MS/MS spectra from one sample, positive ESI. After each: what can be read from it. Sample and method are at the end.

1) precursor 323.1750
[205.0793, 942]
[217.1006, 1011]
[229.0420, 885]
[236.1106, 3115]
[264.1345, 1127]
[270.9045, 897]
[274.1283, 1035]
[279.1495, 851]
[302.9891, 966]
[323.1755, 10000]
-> Ion formula C20H23N2O2+; adduct and structure open. A better scan would help confirm this. Eluted at 143 s.

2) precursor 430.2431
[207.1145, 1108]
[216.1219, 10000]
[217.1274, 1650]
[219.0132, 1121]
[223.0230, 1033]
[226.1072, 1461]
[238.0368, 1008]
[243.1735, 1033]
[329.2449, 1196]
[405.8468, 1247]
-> Tentatively COC(=O)CCC(=O)OCCN1C(C)(C)CC(OC(=O)CCC(=O)OC)CC1(C)C (C21H35NO8, [M+H]+). Likely class: Carboxylic acids and derivatives. A better scan would help confirm this. Eluted at 199 s.
Ranked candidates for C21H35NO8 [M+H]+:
COC(=O)CCC(=O)OCCN1C(C)(C)CC(OC(=O)CCC(=O)OC)CC1(C)C, p=63%
other, p=37%
Annotated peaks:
m/z 216.1219 C10H18NO4+
m/z 219.0132 C7H7O8+
m/z 223.0230 C10H7O6+
m/z 226.1072 C11H16NO4+

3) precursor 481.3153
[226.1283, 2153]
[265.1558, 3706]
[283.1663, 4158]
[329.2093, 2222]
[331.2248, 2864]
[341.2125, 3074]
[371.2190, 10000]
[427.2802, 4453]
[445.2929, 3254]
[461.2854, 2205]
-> Tentative composition C27H45O7+. This ion alone may not settle the call. Some main peaks are unassigned, so the spectrum may be mixed. Eluted at 200 s.

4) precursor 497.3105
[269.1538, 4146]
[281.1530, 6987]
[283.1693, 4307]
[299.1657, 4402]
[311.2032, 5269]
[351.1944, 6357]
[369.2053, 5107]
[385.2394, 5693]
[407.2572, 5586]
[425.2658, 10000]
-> Ion formula C27H45O8+; adduct and structure open. A better scan would help confirm this. Some main peaks are unassigned, so the spectrum may be mixed. Eluted at 201 s.

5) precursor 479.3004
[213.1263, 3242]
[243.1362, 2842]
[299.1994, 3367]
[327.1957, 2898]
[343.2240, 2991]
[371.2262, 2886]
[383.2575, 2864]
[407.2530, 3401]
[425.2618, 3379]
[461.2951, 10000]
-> Tentative composition C27H43O7+. A better scan would help confirm this. Eluted at 202 s.

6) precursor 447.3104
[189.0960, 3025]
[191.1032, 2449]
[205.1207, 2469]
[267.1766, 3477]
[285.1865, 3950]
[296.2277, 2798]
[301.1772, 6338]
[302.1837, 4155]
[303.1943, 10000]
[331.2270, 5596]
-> Ion formula C27H43O5+; adduct and structure open. Some main peaks are unassigned, so the spectrum may be mixed. Eluted at 220 s.

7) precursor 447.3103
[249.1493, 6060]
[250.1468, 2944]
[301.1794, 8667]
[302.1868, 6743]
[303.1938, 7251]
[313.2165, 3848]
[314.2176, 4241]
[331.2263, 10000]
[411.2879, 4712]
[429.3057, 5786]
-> Ion formula C27H43O5+; adduct and structure open. Eluted at 221 s.

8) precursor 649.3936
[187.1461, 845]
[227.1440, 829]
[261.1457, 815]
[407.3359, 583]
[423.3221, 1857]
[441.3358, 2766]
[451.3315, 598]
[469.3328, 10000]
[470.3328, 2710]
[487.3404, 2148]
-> Likely formula C36H56O10 ([M+H]+, ion C36H57O10+). Eluted at 269 s.
Ranked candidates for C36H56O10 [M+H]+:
C=C(C)C1CCC2(C(=O)O)CCC3(C)C(CCC4C5(C)CCC(OC6OC(CO)C(O)C(O)C6O)C(C)(C(=O)O)C5CCC43C)C12, p=9%
quillaic acid 28-glucoside, CC1(C)CCC2(C(=O)OC3OC(CO)C(O)C(O)C3O)C(O)CC3(C)C(=CCC4C5(C)CCC(O)C(C)(C=O)C5CCC43C)C2C1, p=4%
CC1=C2C3=CCC4C5(C)CC(O)C(O)C(C)(CO)C5CCC4(C)C3(C)CCC2(C(=O)OC2OC(CO)C(O)C(O)C2O)CCC1C, p=4%
other, p=83%
Annotated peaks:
m/z 407.3359 C22H47O6+
m/z 441.3358 C29H45O3+
m/z 469.3328 C30H45O4+
m/z 487.3404 C30H47O5+

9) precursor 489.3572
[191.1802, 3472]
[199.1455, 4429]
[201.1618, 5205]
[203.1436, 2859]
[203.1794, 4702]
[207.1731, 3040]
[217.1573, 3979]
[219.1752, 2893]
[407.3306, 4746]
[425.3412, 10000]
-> Ion formula C30H49O5+; adduct and structure open. Eluted at 303 s.

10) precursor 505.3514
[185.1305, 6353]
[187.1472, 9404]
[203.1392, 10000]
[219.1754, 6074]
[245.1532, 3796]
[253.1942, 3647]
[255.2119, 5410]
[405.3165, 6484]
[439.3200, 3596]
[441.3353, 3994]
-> Ion formula C30H49O6+; adduct and structure open. Eluted at 303 s.

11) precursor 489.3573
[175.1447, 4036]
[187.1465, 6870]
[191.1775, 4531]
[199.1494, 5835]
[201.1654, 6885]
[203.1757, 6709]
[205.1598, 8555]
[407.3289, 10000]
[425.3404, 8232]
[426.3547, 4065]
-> Ion formula C30H49O5+; adduct and structure open. Eluted at 304 s.

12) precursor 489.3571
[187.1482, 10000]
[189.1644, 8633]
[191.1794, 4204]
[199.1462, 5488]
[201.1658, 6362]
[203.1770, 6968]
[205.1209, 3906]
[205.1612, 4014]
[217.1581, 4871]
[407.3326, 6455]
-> Ion formula C30H49O5+; adduct and structure open. Eluted at 306 s.

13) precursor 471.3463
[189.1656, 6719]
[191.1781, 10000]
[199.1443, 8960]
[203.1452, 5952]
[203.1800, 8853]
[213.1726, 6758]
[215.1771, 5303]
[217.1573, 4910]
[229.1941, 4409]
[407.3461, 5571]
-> Ion formula C30H47O4+; adduct and structure open. Some main peaks are unassigned, so the spectrum may be mixed. Eluted at 307 s.

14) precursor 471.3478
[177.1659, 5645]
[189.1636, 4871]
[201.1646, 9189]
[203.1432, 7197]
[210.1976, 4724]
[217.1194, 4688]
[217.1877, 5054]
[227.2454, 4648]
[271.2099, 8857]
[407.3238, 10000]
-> Tentative composition C30H47O4+. Some main peaks are unassigned, so the spectrum may be mixed. Eluted at 317 s.

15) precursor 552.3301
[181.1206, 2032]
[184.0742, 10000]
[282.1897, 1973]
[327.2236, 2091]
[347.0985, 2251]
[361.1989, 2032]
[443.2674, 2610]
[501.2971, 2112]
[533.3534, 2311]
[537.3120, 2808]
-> Tentative composition C26H51NO9P+. A better scan would help confirm this. Eluted at 317 s.

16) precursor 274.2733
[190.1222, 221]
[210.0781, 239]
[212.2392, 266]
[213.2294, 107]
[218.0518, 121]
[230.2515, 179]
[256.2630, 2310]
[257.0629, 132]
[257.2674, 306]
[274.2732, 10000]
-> Likely formula C16H35NO2 ([M+H]+, ion C16H36NO2+). A better scan would help confirm this. Eluted at 318 s.
Ranked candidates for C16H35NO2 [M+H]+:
Lauryldiethanolamine, CCCCCCCCCCCCN(CCO)CCO, p=16%
other, p=84%
Annotated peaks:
m/z 256.2630 C16H34NO+ loss of H2O
m/z 274.2732 C16H36NO2+ (precursor)

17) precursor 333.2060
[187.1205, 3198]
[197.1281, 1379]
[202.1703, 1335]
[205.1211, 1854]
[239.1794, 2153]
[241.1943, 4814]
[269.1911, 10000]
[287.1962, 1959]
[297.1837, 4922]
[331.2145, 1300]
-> Likely formula C20H28O4 ([M+H]+, ion C20H29O4+). Eluted at 326 s.

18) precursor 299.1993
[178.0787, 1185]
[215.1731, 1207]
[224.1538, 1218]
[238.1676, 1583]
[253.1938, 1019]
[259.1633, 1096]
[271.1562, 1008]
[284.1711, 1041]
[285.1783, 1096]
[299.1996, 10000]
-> Ion formula C20H27O2+; adduct and structure open. A better scan would help confirm this. Eluted at 329 s.

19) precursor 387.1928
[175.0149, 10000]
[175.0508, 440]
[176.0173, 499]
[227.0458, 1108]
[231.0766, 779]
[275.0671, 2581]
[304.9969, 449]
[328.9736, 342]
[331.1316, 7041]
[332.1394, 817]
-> Tentative composition C19H32O6P+. Eluted at 342 s.
Ranked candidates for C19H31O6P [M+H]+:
CC(C)(C)c1ccc(OP2(=O)OCC(CO)(CO)CO2)c(C(C)(C)C)c1 (in silico), p=18%
other, p=82%
Annotated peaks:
m/z 175.0149 C6H8O4P+
m/z 175.0508 C7H12O3P+
m/z 227.0458 C10H12O4P+
m/z 275.0671 C11H16O6P+
m/z 331.1316 C15H24O6P+ loss of C4H8

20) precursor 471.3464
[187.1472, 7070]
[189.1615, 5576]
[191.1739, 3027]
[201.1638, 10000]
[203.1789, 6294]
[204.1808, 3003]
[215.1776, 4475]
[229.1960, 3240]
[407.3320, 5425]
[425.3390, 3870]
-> Ion formula C30H47O4+; adduct and structure open. Some main peaks are unassigned, so the spectrum may be mixed. Eluted at 344 s.

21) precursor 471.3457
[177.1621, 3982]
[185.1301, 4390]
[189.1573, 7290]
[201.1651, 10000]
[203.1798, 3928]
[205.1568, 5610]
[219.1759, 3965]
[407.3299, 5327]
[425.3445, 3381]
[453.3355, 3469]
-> Ion formula C30H47O4+; adduct and structure open. Eluted at 345 s.

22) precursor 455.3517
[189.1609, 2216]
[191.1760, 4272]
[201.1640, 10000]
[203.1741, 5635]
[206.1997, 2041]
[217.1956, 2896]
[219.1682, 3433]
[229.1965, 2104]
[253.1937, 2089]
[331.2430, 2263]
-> Ion formula C30H47O3+; adduct and structure open. Some main peaks are unassigned, so the spectrum may be mixed. Eluted at 346 s.

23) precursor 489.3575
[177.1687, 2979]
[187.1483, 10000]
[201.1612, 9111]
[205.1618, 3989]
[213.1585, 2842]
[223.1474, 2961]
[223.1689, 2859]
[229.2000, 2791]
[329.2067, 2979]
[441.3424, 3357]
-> Tentatively euscaphic acid, CC1CCC2(C(=O)O)CCC3(C)C(=CCC4C5(C)CC(O)C(O)C(C)(C)C5CCC43C)C2C1(C)O or a related isomer (C30H48O5, [M+H]+). Some main peaks are unassigned, so the spectrum may be mixed. Eluted at 347 s.

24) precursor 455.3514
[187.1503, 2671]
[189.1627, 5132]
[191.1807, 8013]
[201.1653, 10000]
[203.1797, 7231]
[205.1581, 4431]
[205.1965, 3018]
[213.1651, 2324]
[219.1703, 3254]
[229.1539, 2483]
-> Ion formula C30H47O3+; adduct and structure open. Eluted at 347 s.

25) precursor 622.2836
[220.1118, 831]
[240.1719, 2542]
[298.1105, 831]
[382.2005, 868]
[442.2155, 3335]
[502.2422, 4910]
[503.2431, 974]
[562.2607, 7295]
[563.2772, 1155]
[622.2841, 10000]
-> Tentative composition C29H45NNaO12+. Eluted at 352 s.
Annotated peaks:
m/z 220.1118 C16H14N+
m/z 240.1719 C15H23NNa+
m/z 562.2607 C27H41NNaO10+ loss of C2H4O2
m/z 622.2841 C29H45NNaO12+ (precursor)

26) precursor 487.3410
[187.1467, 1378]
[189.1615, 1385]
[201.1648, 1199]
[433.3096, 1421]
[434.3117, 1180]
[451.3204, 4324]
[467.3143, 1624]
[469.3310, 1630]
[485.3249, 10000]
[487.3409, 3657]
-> Ion formula C30H47O5+; adduct and structure open. Eluted at 353 s.

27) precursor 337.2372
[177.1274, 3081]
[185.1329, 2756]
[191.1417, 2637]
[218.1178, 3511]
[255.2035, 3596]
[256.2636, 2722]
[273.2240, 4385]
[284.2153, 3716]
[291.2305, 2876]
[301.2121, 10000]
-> Ion formula C20H33O4+; adduct and structure open. Some main peaks are unassigned, so the spectrum may be mixed. Eluted at 358 s.

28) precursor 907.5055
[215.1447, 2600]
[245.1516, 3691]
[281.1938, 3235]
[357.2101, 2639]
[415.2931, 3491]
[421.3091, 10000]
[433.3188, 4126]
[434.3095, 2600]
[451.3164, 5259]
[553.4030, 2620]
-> Tentative composition C48H75O16+. A better scan would help confirm this. Eluted at 360 s.

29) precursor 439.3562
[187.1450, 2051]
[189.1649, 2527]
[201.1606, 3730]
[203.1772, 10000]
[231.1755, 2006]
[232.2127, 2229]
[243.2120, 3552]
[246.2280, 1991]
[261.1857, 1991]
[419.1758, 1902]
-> Tentative composition C30H47O2+. Some main peaks are unassigned, so the spectrum may be mixed. Eluted at 368 s.

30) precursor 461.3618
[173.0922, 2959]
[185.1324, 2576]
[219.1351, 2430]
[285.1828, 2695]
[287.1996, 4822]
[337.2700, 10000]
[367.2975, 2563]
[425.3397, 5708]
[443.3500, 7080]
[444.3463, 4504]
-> Tentative composition C29H49O4+. Some main peaks are unassigned, so the spectrum may be mixed. Eluted at 369 s.

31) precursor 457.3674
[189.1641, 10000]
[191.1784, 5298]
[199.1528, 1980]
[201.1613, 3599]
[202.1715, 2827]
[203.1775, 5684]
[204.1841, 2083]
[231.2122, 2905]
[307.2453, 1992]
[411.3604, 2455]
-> Likely formula C30H48O3 ([M+H]+, ion C30H49O3+). Eluted at 370 s.

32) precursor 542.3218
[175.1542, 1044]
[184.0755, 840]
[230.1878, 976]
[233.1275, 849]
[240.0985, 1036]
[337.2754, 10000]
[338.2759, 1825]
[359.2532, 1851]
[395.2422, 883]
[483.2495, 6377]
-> Likely formula C26H50NO7P ([M+Na]+, ion C26H50NNaO7P+). Eluted at 374 s.
Annotated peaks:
m/z 184.0755 C12H10NO+
m/z 230.1878 C14H25NNa+
m/z 233.1275 C9H23NaO3P+
m/z 337.2754 C24H35N+•
m/z 483.2495 C23H41NaO7P+ loss of C3H9N

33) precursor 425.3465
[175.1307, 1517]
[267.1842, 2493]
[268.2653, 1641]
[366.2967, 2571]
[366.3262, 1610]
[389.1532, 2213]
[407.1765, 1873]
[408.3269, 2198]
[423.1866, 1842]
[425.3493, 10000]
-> Tentative composition C23H45N4O3+. A better scan would help confirm this. Eluted at 380 s.

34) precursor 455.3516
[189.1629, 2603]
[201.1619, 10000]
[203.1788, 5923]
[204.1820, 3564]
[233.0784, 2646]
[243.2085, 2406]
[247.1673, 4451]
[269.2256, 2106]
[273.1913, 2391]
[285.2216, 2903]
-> Ion formula C30H47O3+; adduct and structure open. Eluted at 384 s.

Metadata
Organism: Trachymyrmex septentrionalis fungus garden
Acquired on: maXis
Method: C18 reversed phase, ESI, maXis Q-TOF
Extract: dichloromethane/methanol
Material: fungus garden
Data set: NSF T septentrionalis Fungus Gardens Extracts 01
